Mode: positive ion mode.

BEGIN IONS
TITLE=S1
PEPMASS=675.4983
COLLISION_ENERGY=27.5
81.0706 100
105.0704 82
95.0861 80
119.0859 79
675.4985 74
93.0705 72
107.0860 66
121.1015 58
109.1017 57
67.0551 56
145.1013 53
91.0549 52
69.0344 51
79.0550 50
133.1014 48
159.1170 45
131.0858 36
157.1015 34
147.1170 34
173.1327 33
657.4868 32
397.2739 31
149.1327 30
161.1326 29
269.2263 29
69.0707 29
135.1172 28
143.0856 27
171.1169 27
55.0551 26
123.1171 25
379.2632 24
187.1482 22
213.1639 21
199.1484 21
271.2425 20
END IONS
Candidate ion formulas, none certain: C44H67O5+ 0.57; C37H72O8P+ 0.40. Top candidate: [M+H]+ of C44H66O5. If C44H67O5+: fragments: 397.2739 C26H37O3+, 379.2632 C26H35O2+, 271.2425 C20H31+, 269.2263 C20H29+, 213.1639 C16H21+, 199.1484 C15H19+, 187.1482 C14H19+, 173.1327 C13H17+, 171.1169 C13H15+, 161.1326 C12H17+, 159.1170 C12H15+, 157.1015 C12H13+, 149.1327 C11H17+, 147.1170 C11H15+, 145.1013 C11H13+, 143.0856 C11H11+, 135.1172 C10H15+, 133.1014 C10H13+, 131.0858 C10H11+, 123.1171 C9H15+, 121.1015 C9H13+, 119.0859 C9H11+, 109.1017 C8H13+, 107.0860 C8H11+, 105.0704 C8H9+, 95.0861 C7H11+, 93.0705 C7H9+, 91.0549 C7H7+, 81.0706 C6H9+, 79.0550 C6H7+, 69.0707 C5H9+, 69.0344 C4H5O+, 67.0551 C5H7+, 55.0551 C4H7+. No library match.

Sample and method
Species named by the depositors: Lycium chinense
Acquired on: Q Exactive
Title: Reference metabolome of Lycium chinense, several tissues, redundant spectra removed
